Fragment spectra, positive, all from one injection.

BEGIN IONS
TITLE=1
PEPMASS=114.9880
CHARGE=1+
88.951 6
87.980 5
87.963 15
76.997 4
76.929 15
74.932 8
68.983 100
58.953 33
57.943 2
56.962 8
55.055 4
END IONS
Likely inorganic or metal-containing ion. tR 4.9 min.

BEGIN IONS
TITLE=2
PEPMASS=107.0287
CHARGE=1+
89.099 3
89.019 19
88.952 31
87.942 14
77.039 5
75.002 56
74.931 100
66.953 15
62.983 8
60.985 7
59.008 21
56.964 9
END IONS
Neutral losses: H2O to 89.019, CH4O to 75.002. Formula: undetermined. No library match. tR 5.3 min.

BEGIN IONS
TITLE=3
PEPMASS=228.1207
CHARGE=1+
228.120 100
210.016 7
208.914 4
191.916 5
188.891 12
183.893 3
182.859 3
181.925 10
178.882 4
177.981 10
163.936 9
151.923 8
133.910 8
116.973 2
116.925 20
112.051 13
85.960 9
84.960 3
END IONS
Ion formula C9H19NNaO4+; adduct and structure open. Another ion of the same compound would help confirm this. tR 4.8 min.

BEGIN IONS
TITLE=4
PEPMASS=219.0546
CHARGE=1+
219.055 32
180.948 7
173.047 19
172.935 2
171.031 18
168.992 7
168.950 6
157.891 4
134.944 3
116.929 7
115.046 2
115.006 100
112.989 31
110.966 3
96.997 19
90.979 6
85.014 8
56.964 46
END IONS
Likely calcium adduct ion: CaC7H15O5+. tR 4.7 min.

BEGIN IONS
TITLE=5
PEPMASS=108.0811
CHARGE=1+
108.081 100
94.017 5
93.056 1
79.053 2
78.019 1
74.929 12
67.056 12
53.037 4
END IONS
Tentative composition C7H10N+. tR 5.1 min.

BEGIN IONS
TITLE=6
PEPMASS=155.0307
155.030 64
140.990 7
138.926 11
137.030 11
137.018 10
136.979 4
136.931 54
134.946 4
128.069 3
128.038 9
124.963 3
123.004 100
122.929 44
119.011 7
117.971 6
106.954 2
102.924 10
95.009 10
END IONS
Likely inorganic or metal-containing ion. A better scan would help confirm this. tR 5.2 min.

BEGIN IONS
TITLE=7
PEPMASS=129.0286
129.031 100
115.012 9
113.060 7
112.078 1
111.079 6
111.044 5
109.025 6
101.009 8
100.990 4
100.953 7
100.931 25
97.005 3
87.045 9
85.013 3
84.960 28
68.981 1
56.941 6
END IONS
Likely inorganic or metal-containing ion. A better scan would help confirm this. tR 5.0 min.

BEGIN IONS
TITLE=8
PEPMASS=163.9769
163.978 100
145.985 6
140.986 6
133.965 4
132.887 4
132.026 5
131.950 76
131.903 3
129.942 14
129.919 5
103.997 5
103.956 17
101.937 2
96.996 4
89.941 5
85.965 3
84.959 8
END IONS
Likely inorganic or metal-containing ion. A better scan would help confirm this. tR 4.9 min.

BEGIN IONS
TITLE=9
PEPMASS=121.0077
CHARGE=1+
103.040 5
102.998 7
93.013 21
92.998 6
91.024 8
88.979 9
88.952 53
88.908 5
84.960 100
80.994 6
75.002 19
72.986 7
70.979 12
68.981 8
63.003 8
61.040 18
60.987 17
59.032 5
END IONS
Likely inorganic or metal-containing ion. A better scan would help confirm this. tR 5.1 min.

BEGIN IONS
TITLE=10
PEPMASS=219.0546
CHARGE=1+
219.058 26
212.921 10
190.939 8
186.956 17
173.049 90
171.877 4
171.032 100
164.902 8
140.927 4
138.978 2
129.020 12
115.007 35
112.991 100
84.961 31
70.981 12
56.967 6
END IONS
Likely calcium adduct ion: CaC7H15O5+. tR 5.2 min.

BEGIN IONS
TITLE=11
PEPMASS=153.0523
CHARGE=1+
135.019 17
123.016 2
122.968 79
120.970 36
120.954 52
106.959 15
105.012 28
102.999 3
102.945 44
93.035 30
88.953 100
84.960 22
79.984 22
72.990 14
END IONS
Tentative composition C6H10NaO3+. A better scan would help confirm this. Much of the strong signal is not assigned to this ion. tR 5.4 min.

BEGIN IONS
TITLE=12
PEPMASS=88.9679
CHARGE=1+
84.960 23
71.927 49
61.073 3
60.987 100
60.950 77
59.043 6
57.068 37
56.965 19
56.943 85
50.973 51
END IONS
Likely inorganic or metal-containing ion. tR 5.2 min.

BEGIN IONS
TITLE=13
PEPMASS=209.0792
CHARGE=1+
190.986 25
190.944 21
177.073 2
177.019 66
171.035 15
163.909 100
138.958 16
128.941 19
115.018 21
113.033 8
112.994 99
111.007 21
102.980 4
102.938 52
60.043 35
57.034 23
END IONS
Formula: undetermined. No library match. tR 5.3 min.

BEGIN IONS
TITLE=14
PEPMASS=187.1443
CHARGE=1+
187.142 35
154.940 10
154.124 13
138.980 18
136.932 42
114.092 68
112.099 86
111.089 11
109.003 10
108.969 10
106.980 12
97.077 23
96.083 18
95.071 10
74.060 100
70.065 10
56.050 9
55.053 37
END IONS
Tentative composition C9H19N2O2+. The call may need more than this one scan. tR 5.1 min.
Ranked candidates for C9H18N2O2 [M+H]+: CC1(C)CC(=NO)CC(C)(C)N1O 0.18 | 5-ethyl-3-hydroxy-2,2,4,4-tetramethyl-1-oxidoimidazol-1-ium, CCC1=[N+]([O-])C(C)(C)N(O)C1(C)C 0.08 | 3-hydroxy-2,2,4,4,6-pentamethyl-1-oxido-5H-pyrimidin-1-ium, CC1=[N+]([O-])C(C)(C)N(O)C(C)(C)C1 0.05 | CC1=[N+]([O-])C(C)C(C)N(O)C1(C)C 0.04 | none of these 0.65
Peaks: 56.050 = C3H6N+ | 70.065 = C4H8N+ | 74.060 = C3H8NO+ | 97.077 = C5H9N2+ | 114.092 = C6H12NO+

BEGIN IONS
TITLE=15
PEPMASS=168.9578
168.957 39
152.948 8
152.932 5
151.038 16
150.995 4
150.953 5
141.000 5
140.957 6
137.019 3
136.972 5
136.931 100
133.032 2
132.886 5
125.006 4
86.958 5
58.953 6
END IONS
Likely inorganic or metal-containing ion. A better scan would help confirm this. tR 5.4 min.

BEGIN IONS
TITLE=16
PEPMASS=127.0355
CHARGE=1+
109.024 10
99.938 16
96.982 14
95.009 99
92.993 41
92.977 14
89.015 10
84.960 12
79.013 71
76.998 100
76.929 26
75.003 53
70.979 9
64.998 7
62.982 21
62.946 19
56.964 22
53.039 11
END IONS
Likely magnesium adduct ion: MgC3H7N2O2+. tR 5.1 min.

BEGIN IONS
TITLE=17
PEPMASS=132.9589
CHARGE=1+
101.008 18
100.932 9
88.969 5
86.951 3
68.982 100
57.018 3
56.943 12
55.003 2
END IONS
Likely inorganic or metal-containing ion. tR 5.3 min.

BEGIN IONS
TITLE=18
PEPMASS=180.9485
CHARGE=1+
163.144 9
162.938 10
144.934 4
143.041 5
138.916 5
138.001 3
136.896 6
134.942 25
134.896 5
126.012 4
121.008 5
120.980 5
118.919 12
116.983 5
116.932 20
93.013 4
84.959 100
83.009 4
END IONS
Likely inorganic or metal-containing ion. tR 4.9 min.

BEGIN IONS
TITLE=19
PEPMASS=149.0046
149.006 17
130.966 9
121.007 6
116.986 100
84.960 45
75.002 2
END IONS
Likely inorganic or metal-containing ion. tR 5.2 min.

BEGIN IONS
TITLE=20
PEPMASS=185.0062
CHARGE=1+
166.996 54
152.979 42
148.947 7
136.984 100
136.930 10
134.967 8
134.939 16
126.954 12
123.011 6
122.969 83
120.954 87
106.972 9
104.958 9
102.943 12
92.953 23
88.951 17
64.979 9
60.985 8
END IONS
Likely inorganic or metal-containing ion. tR 4.8 min.

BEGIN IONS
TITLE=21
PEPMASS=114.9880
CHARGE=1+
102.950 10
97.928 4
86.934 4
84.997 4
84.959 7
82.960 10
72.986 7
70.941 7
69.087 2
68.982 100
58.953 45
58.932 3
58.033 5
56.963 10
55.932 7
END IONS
Likely inorganic or metal-containing ion. tR 5.5 min.

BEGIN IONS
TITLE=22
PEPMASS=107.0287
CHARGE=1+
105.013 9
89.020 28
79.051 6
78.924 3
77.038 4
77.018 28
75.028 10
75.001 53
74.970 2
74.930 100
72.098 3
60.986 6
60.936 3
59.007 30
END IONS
Neutral losses: CH2O to 77.018, CH4O to 75.001. Formula: undetermined. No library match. tR 4.8 min.

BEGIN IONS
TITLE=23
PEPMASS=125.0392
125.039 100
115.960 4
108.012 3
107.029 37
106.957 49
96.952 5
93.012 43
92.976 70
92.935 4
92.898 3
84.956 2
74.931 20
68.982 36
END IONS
Likely aluminium adduct ion: AlC2H10O4+. tR 5.1 min.

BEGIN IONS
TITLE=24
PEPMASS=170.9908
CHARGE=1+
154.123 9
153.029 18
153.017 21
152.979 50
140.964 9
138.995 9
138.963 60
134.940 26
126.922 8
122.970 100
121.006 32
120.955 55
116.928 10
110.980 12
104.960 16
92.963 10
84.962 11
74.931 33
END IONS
Likely inorganic or metal-containing ion. tR 4.8 min.

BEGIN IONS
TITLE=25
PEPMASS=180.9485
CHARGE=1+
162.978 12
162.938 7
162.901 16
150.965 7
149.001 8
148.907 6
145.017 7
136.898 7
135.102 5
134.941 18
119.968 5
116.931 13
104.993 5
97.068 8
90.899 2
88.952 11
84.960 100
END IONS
Likely inorganic or metal-containing ion. tR 5.5 min.

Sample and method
Source: Mus musculus
MS platform: 6545 Q-TOF LC/MS
Health: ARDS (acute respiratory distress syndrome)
Treatment: LPS, no vesicle treatment
Extract: chloroform-methanol-water (1:3:1)
Material: bronchoalveolar lavage fluid
Latitude and longitude as deposited: 40.00 N, 83.02 W
Dataset: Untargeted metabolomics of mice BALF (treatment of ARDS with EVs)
